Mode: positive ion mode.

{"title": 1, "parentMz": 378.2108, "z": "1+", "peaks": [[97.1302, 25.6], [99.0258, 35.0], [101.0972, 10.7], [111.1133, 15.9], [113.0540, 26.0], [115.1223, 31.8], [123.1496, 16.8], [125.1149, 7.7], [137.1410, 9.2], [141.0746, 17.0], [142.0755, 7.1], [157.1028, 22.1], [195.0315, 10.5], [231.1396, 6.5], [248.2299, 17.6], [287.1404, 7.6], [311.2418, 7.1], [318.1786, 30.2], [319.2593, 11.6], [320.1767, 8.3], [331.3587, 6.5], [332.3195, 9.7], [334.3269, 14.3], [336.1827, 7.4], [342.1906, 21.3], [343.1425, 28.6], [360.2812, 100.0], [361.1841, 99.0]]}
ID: Mass differences fit NH3 to 361.1841, 2 H2O to 342.1906. By mass alone: 115.1223 C6H15N2+. Eluted at 1316 s.

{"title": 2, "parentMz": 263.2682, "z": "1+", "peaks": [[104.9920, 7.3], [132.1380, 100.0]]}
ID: Ion formula probably C14H35N2O2+. Eluted at 1325 s.
Assigned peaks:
  132.1380 = C7H18NO+

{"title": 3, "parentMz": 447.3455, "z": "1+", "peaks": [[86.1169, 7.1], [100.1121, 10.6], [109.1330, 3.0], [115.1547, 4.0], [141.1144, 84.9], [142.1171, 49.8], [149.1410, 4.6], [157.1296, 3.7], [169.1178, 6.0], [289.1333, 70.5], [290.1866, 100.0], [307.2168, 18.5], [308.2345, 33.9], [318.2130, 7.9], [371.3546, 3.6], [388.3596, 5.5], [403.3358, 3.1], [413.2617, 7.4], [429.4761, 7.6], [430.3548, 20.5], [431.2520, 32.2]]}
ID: Ion formula probably C28H47O4+. A better scan would help confirm this. Much of the strong signal is not assigned to this ion. Eluted at 1327 s.

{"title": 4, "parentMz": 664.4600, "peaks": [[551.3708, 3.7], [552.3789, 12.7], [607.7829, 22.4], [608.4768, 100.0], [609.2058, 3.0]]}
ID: Ion formula probably C42H64O4P+. What was isolated is the M+1 isotope of that ion. Eluted at 1333 s.

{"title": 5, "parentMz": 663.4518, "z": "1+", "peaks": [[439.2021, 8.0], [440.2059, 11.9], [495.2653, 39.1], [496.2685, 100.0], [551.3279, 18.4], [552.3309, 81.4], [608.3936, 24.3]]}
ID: [M+H]+ of C42H63O4P, probably Tris(2,4-di-tert-butylphenyl)phosphate, CC(C)(C)c1ccc(OP(=O)(Oc2ccc(C(C)(C)C)cc2C(C)(C)C)Oc2ccc(C(C)(C)C)cc2C(C)(C)C)c(C(C)(C)C)c1. Eluted at 1343 s.

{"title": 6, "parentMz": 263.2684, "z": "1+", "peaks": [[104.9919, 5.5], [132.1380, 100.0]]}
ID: Ion formula probably C14H35N2O2+. Eluted at 1370 s.
Assigned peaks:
  132.1380 = C7H18NO+

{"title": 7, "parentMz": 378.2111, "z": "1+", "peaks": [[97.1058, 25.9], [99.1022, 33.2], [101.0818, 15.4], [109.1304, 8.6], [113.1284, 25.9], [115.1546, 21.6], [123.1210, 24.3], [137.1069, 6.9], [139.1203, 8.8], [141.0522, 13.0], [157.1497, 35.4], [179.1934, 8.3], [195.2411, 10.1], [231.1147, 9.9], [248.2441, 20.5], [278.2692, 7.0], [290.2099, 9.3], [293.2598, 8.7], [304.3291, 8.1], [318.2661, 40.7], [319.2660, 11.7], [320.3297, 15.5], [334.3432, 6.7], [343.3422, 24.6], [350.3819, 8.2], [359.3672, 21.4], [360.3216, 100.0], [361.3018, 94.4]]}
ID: Ion formula probably C17H32NO8+. A better scan would help confirm this. Eluted at 1372 s.

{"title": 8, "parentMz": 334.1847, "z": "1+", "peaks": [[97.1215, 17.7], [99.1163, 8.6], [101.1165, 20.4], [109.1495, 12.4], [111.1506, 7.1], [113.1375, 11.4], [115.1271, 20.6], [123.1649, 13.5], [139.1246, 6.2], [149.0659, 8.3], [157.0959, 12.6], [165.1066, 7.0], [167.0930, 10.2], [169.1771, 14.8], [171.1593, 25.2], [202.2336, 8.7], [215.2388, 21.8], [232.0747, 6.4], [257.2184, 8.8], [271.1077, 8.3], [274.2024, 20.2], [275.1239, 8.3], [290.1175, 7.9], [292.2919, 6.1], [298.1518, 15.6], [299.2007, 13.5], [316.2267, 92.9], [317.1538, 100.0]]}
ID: By mass alone: 171.1593 C8H19N4+, 99.1163 C7H15+. Eluted at 1376 s.

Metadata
Instrument: LTQ Velos ETD
Study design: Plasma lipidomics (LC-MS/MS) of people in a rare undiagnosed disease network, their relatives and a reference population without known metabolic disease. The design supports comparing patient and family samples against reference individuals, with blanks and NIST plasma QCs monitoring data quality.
Method: LC-MS/MS lipidomics positive mode
Run type: blank
Study: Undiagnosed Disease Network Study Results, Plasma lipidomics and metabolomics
